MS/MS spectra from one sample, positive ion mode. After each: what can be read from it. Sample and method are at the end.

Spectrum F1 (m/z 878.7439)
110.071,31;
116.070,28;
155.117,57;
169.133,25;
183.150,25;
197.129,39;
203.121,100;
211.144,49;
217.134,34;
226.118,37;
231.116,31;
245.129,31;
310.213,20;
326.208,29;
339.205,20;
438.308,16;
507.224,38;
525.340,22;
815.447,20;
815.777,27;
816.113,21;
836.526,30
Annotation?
Small ions: 169.133 C9H17N2O+, 155.117 C8H15N2O+, 116.070 C5H10NO2+, 110.071 C5H8N3+. Commonly read as 110.071 (histidine immonium), though other structures fit. Retention time: 4.8 min.

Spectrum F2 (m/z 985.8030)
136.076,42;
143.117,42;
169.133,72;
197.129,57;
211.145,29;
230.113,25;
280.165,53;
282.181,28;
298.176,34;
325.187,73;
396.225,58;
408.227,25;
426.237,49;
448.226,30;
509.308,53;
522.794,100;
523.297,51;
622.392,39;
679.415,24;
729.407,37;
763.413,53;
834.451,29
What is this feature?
Small ions: 169.133 C9H17N2O+, 136.076 C8H10NO+. Commonly read as 136.076 (tyrosine immonium), though other structures fit. Retention time: 4.5 min.

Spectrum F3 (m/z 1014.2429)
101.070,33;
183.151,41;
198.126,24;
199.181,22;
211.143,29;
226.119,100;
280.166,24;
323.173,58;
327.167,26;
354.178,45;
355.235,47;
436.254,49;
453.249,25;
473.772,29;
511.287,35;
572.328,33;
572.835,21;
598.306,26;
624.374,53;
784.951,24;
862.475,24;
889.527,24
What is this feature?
No annotation. Retention time: 4.9 min.

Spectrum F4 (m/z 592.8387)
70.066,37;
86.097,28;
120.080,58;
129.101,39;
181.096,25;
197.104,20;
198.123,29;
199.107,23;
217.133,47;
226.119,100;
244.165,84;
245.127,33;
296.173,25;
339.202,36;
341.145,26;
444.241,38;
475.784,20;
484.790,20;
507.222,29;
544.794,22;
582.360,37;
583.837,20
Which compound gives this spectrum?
Small ions: 120.080 C8H10N+. Commonly read as 120.080 (phenylalanine immonium), though other structures fit. Retention time: 4.0 min.

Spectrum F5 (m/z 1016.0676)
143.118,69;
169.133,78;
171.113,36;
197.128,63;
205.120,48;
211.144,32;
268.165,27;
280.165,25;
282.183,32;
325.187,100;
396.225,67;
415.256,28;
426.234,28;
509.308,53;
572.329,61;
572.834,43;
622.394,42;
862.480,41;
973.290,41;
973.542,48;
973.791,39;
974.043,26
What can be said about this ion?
Small ions: 169.133 C9H17N2O+, 143.118 C7H15N2O+. Retention time: 4.5 min.

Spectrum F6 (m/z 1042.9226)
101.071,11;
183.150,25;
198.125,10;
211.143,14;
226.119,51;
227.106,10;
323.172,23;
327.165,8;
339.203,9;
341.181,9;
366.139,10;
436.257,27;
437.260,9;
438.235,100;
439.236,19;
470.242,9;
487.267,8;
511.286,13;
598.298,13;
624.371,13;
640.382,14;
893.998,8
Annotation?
Unassigned. Retention time: 5.0 min.

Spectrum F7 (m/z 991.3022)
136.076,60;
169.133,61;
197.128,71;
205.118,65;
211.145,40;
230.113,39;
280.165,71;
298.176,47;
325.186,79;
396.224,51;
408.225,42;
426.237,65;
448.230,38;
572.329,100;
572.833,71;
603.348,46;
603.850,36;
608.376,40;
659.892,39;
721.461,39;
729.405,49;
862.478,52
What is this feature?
Small ions: 169.133 C9H17N2O+. Retention time: 4.5 min.

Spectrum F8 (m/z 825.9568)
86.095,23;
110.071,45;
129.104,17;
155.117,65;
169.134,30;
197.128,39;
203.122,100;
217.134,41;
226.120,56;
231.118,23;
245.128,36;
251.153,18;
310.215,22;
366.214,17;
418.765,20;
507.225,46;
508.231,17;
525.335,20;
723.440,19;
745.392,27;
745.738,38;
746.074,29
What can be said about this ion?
Small ions: 169.134 C9H17N2O+, 110.071 C5H8N3+. Commonly read as 110.071 (histidine immonium), though other structures fit. Retention time: 4.6 min.

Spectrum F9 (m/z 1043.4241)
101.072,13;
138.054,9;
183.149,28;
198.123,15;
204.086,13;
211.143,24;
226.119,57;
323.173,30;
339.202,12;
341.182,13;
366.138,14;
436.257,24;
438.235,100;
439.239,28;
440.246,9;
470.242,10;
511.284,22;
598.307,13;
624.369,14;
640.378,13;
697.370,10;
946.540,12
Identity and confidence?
No confident match or formula. Retention time: 5.0 min.

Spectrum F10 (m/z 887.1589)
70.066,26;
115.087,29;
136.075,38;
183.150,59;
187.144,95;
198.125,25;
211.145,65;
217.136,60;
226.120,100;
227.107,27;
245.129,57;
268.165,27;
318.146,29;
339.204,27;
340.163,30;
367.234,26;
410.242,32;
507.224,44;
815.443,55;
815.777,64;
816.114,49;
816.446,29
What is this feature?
Small ions: 136.075 C8H10NO+. Commonly read as 136.075 (tyrosine immonium), though other structures fit. Retention time: 4.7 min.

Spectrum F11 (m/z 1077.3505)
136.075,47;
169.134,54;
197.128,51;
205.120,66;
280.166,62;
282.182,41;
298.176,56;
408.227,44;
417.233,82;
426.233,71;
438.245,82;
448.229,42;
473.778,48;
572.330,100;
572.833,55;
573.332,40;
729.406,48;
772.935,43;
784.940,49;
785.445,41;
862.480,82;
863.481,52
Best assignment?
Small ions: 136.075 C8H10NO+. Commonly read as 136.075 (tyrosine immonium), though other structures fit. Retention time: 4.5 min.

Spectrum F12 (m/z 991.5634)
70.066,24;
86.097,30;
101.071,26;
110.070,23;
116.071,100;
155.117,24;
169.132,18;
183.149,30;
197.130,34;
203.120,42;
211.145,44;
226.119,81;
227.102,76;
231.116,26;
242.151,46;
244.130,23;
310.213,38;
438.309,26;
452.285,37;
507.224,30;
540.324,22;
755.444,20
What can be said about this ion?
Small ions: 116.071 C5H10NO2+, 101.071 C4H9N2O+, 86.097 C5H12N+. Commonly read as 86.097 (leucine or isoleucine immonium), though other structures fit. Retention time: 5.0 min.

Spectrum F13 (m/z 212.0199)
108.003,3;
109.011,4;
124.022,5 C6H6NS+;
135.013,11 C7H5NS+•;
136.022,14 C7H6NS+;
149.014,3;
165.977,23 C7H4NS2+;
167.994,100 C7H6NS2+;
168.994,9;
169.990,9;
194.007,17;
212.023,5
What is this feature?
[M+H]+ of C9H9NOS2, probably 2-(1,3-benzothiazol-2-ylsulfanyl)ethanol, OCCSc1nc2ccccc2s1. Likely class: Benzothiazoles. Confidence 0.73. Retention time: 4.3 min.
Structure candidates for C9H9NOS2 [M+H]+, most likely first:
  2-(1,3-benzothiazol-2-ylsulfanyl)ethanol, OCCSc1nc2ccccc2s1: 73%
  1-(1,3-benzothiazol-2-ylsulfanyl)ethanol, CC(O)Sc1nc2ccccc2s1: 3%
  2-(2,1-benzothiazol-3-ylsulfanyl)ethanol, OCCSc1snc2ccccc12: 3%
  other: 21%

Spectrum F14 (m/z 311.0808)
92.050,17 C6H6N+;
108.044,37 C6H6NO+;
109.047,2;
110.058,4;
125.057,3;
127.050,4 C5H7N2O2+;
141.053,4;
154.060,12 C6H8N3O2+;
155.068,8;
156.011,39 C6H6NO2S+;
156.077,100 C6H10N3O2+;
157.016,2;
157.078,8;
173.059,8;
218.023,10 C6H8N3O4S+;
230.078,4;
245.103,9 C12H13N4O2+;
246.102,2;
311.080,20 precursor
Annotation?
[M+H]+ of C12H14N4O4S, probably Sulfadimethoxine, COc1cc(NS(=O)(=O)c2ccc(N)cc2)nc(OC)n1. Likely class: Benzene and substituted derivatives. Confidence 0.79. Retention time: 3.9 min.
Structure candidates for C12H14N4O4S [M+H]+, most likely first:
  Sulfadimethoxine, COc1cc(NS(=O)(=O)c2ccc(N)cc2)nc(OC)n1: 79%
  sulphamoprine, COc1cc(OC)nc(NS(=O)(=O)c2ccc(N)cc2)n1: 9%
  Sulfadoxine, COc1ncnc(NS(=O)(=O)c2ccc(N)cc2)c1OC: 5%
  other: 7%

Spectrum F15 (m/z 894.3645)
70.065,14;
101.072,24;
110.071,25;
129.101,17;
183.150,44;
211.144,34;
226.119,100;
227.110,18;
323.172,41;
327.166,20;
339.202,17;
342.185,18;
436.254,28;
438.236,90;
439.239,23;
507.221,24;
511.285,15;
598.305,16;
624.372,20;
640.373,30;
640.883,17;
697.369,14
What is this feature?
Small ions: 110.071 C5H8N3+, 70.065 C4H8N+. Commonly read as 110.071 (histidine immonium), though other structures fit. Retention time: 5.0 min.

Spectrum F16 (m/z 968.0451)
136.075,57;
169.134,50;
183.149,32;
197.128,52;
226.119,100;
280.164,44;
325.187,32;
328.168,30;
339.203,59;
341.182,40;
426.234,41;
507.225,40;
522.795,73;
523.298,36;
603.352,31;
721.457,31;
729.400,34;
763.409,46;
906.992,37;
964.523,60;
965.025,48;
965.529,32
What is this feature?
Not annotated. Retention time: 4.4 min.

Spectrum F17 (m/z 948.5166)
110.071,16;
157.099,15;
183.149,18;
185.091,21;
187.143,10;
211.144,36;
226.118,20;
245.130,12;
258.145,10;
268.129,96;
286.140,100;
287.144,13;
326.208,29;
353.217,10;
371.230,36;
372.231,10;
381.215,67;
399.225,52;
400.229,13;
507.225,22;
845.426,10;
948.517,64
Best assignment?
Small ions: 110.071 C5H8N3+. Commonly read as 110.071 (histidine immonium), though other structures fit. Retention time: 4.7 min.

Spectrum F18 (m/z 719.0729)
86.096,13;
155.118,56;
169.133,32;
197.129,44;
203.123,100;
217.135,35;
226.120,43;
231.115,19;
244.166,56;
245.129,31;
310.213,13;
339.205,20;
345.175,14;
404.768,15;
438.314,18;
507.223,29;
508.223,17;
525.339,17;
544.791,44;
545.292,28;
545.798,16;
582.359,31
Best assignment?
Small ions: 169.133 C9H17N2O+, 155.118 C8H15N2O+. Retention time: 4.2 min.

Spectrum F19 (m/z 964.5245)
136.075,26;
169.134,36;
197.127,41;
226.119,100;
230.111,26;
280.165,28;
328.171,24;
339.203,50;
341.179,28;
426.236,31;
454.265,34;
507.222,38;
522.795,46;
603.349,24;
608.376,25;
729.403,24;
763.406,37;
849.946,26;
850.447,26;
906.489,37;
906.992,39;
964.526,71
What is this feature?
Small ions: 169.134 C9H17N2O+, 136.075 C8H10NO+. Commonly read as 136.075 (tyrosine immonium), though other structures fit. Retention time: 4.4 min.

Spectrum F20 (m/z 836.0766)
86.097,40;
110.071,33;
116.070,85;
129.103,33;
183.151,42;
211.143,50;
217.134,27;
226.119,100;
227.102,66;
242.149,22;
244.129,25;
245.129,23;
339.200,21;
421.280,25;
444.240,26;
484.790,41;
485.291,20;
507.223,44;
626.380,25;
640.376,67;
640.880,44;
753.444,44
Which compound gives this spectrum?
Small ions: 110.071 C5H8N3+. Commonly read as 110.071 (histidine immonium), though other structures fit. Retention time: 4.8 min.

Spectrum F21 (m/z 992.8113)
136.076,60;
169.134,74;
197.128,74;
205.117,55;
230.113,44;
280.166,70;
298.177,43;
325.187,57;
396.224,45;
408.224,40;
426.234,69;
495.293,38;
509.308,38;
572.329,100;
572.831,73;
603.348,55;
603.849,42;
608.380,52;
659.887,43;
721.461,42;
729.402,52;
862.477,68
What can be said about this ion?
Small ions: 169.134 C9H17N2O+, 136.076 C8H10NO+. Commonly read as 136.076 (tyrosine immonium), though other structures fit. Retention time: 4.5 min.

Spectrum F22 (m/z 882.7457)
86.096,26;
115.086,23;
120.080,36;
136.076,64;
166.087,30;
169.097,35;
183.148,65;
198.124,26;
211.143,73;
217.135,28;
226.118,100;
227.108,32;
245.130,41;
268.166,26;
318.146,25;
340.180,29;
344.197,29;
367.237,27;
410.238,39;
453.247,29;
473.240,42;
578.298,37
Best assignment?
Small ions: 169.097 C8H13N2O2+, 136.076 C8H10NO+, 86.096 C5H12N+. Commonly read as 136.076 (tyrosine immonium), 86.096 (leucine or isoleucine immonium), though other structures fit. Retention time: 4.7 min.

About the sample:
Species: Homo sapiens
Acquired on: maXis
Preparation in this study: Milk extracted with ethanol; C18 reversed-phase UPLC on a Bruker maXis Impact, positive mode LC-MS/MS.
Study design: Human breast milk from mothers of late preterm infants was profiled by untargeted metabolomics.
Material: breast milk
Extract: ethanol
Clinical group: healthy
Method: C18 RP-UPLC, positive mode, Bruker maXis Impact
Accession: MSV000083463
